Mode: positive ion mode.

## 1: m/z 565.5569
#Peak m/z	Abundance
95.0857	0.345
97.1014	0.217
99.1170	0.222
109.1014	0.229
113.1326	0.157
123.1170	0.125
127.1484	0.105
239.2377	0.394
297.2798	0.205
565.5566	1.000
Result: Ion formula probably C37H73O3+. Another ion of the same compound would help confirm this. Observed at 25.3 min.
Peaks:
95.0857 = C7H11+
97.1014 = C7H13+
99.1170 = C7H15+
109.1014 = C8H13+
113.1326 = C8H17+
123.1170 = C9H15+
127.1484 = C9H19+
239.2377 = C16H31O+
297.2798 = C19H37O2+
565.5566 = C37H73O3+ (precursor)

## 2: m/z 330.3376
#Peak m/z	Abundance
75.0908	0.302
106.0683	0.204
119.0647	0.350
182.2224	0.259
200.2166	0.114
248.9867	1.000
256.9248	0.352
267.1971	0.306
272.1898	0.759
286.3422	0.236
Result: Ion formula probably C20H44NO2+. Much of the strong signal is not assigned to this ion. Observed at 25.3 min.

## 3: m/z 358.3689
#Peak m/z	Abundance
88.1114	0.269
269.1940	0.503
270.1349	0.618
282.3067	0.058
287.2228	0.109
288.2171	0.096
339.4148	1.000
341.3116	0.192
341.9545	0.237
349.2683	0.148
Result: Ion formula probably C22H48NO2+. Observed at 25.3 min.

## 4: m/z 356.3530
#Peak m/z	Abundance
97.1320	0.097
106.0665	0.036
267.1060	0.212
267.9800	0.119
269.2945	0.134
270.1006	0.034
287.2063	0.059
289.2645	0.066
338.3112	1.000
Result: Composition C22H46NO2+; not identified further. Much of the strong signal is not assigned to this ion. Observed at 25.4 min.

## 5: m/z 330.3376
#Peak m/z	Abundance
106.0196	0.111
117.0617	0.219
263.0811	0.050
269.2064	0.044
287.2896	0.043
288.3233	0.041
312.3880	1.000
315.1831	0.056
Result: Ion formula probably C20H44NO2+. Much of the strong signal is not assigned to this ion. Observed at 25.5 min.

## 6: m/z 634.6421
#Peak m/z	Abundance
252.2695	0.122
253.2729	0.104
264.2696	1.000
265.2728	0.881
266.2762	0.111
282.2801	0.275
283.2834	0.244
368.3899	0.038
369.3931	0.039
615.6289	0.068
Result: Reads as inorganic or metal-containing ion. A better scan would help confirm this. Observed at 25.5 min.

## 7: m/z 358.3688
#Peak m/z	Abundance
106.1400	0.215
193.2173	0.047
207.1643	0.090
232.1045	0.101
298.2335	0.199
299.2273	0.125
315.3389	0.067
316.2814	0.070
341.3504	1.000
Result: Ion formula probably C22H48NO2+. Observed at 25.5 min.

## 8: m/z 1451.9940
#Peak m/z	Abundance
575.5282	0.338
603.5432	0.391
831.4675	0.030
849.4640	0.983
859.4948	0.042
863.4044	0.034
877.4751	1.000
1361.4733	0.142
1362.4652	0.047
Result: Ion formula probably C79H146NaO17P2+. A better scan would help confirm this. Much of the strong signal is not assigned to this ion. Observed at 25.5 min.

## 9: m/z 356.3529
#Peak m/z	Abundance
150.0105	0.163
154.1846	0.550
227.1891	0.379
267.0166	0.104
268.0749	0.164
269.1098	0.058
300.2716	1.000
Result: Ion formula probably C22H46NO2+. Observed at 25.6 min.

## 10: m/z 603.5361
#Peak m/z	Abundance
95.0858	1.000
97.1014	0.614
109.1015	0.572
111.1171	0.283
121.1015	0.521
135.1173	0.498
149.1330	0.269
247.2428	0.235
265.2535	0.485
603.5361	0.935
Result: Ion C39H71O4+, likely [M+H-H2O]+ of C39H72O5; structure open. Class: Glycerolipids. Observed at 25.6 min.
Peaks:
95.0858 = C7H11+
97.1014 = C7H13+
109.1015 = C8H13+
111.1171 = C8H15+
121.1015 = C9H13+
135.1173 = C10H15+
149.1330 = C11H17+
247.2428 = C18H31+
265.2535 = C18H33O+
603.5361 = C39H71O4+ (precursor)

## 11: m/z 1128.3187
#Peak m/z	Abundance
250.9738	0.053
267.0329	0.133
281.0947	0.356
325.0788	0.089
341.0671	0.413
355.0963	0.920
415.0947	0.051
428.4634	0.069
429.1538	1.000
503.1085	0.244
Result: Reads as siloxane background ion. A better scan would help confirm this. Observed at 25.6 min.

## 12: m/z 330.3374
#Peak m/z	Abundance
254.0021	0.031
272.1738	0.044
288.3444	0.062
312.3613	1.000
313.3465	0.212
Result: Ion formula probably C20H44NO2+. Much of the strong signal is not assigned to this ion. Observed at 25.7 min.

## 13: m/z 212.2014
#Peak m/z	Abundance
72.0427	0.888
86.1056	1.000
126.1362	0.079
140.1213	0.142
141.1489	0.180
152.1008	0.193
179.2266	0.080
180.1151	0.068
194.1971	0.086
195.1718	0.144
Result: Ion formula probably C13H26NO+. Much of the strong signal is not assigned to this ion. Observed at 25.8 min.

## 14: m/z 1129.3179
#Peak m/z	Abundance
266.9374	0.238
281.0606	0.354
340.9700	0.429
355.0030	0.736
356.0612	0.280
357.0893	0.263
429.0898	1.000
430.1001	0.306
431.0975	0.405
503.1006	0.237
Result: Reads as siloxane background ion. A better scan would help confirm this. Observed at 25.8 min.

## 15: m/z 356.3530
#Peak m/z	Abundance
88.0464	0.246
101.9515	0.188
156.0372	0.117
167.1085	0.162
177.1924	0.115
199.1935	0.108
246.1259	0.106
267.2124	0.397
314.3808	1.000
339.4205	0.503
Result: Composition C22H46NO2+; not identified further. Much of the strong signal is not assigned to this ion. Observed at 25.9 min.

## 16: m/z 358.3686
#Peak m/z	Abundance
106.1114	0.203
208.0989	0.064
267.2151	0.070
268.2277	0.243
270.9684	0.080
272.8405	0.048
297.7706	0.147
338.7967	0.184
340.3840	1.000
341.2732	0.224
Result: Ion formula probably C22H48NO2+. Observed at 25.9 min.

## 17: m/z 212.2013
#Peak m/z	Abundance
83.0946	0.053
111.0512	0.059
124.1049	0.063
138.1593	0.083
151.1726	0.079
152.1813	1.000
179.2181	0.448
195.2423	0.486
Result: Ion formula probably C13H26NO+. Much of the strong signal is not assigned to this ion. Observed at 25.9 min.

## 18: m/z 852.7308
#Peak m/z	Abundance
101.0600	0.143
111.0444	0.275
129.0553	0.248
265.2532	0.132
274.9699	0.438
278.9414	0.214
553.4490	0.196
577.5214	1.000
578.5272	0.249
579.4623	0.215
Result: Ion formula probably C51H98NO8+. Observed at 25.9 min.
Peaks:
101.0600 = C5H9O2+
111.0444 = C6H7O2+
129.0553 = C6H9O3+
265.2532 = C18H33O+
553.4490 = C33H61O6+
577.5214 = C37H69O4+
579.4623 = C35H63O6+

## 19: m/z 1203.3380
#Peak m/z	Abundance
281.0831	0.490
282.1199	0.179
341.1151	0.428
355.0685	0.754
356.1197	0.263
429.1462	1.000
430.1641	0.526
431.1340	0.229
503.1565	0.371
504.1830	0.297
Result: Reads as siloxane background ion. A better scan would help confirm this. Observed at 26.0 min.

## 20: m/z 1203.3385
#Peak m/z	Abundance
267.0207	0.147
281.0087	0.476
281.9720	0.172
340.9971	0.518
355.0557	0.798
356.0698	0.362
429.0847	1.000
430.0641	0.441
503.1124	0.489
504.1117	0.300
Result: Reads as siloxane background ion. A better scan would help confirm this. Observed at 26.0 min.

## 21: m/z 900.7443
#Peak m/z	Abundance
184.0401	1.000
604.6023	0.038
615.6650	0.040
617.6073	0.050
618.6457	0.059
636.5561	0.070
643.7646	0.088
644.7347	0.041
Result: Ion C52H103NO8P+, likely [M+H]+ of C52H102NO8P; structure open. A better scan would help confirm this. Observed at 26.0 min.
Peaks:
184.0401 = C11H6NO2+
636.5561 = C39H74NO5+

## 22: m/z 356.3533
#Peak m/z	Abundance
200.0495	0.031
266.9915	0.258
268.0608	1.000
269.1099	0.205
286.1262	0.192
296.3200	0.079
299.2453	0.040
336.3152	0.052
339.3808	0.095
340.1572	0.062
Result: Ion formula probably C22H46NO2+. Much of the strong signal is not assigned to this ion. Observed at 26.0 min.

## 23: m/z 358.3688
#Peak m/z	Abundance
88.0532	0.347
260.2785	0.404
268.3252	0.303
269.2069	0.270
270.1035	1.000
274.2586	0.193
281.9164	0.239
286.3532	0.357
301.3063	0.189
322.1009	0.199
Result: Ion formula probably C22H48NO2+. Much of the strong signal is not assigned to this ion. Observed at 26.0 min.

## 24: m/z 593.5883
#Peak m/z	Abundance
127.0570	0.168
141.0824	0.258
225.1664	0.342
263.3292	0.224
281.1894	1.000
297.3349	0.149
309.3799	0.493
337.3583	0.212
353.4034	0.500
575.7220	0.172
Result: Ion formula probably C39H77O3+. Another ion of the same compound would help confirm this. Much of the strong signal is not assigned to this ion. Observed at 26.1 min.

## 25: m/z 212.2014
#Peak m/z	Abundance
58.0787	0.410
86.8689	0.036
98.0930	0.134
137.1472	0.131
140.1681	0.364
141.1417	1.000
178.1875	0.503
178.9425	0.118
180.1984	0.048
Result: Ion formula probably C13H26NO+. Much of the strong signal is not assigned to this ion. Observed at 26.1 min.

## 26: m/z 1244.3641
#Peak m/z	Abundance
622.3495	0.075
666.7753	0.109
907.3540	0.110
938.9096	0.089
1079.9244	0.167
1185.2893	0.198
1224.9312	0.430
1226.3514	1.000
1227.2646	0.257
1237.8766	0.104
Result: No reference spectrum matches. No formula scored well. Mass differences fit H2O to 1226.3514, C3H9N to 1185.2893. Observed at 26.1 min.

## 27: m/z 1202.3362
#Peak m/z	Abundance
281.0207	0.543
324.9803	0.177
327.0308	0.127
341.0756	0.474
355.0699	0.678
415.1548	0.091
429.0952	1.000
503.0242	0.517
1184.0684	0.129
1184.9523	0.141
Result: Reads as siloxane background ion. A better scan would help confirm this. Observed at 26.2 min.

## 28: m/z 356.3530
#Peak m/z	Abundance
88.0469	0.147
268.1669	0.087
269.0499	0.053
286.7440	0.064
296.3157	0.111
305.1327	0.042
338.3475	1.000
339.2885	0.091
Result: Ion formula probably C22H46NO2+. Observed at 26.2 min.

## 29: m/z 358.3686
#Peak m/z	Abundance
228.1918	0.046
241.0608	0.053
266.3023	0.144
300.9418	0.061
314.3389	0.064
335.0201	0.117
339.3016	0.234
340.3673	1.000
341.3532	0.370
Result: Ion formula probably C22H48NO2+. Observed at 26.2 min.

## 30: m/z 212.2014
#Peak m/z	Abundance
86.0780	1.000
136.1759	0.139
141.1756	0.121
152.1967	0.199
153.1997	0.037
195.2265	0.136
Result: Ion formula probably C13H26NO+. Much of the strong signal is not assigned to this ion. Observed at 26.2 min.

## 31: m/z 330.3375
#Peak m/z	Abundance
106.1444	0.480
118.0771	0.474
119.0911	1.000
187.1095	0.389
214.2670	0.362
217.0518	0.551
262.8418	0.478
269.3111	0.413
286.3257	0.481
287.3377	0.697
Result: Ion formula probably C20H44NO2+. Much of the strong signal is not assigned to this ion. Observed at 26.4 min.

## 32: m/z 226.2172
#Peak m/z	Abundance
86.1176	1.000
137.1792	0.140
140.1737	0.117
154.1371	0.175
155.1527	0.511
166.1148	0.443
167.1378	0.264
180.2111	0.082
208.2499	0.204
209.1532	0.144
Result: Ion formula probably C14H28NO+. A better scan would help confirm this. Much of the strong signal is not assigned to this ion. Observed at 26.4 min.

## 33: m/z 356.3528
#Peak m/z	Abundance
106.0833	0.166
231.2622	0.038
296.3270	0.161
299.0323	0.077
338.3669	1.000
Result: Composition C22H46NO2+; not identified further. Much of the strong signal is not assigned to this ion. Observed at 26.5 min.

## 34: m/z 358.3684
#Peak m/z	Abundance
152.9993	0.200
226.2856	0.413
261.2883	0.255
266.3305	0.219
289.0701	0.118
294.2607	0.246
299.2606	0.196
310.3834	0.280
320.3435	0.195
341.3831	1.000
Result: Ion formula probably C22H48NO2+. Much of the strong signal is not assigned to this ion. Observed at 26.5 min.

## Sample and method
Organism: Homo sapiens
Mass spectrometer: LTQ Orbitrap Velos
Preparation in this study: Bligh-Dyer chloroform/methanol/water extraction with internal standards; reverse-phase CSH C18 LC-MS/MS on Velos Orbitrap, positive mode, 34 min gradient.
Strain: HEK293T
Time: 48 h
Treatment: viral protein NSP1 plasmid
Material: cells
Study: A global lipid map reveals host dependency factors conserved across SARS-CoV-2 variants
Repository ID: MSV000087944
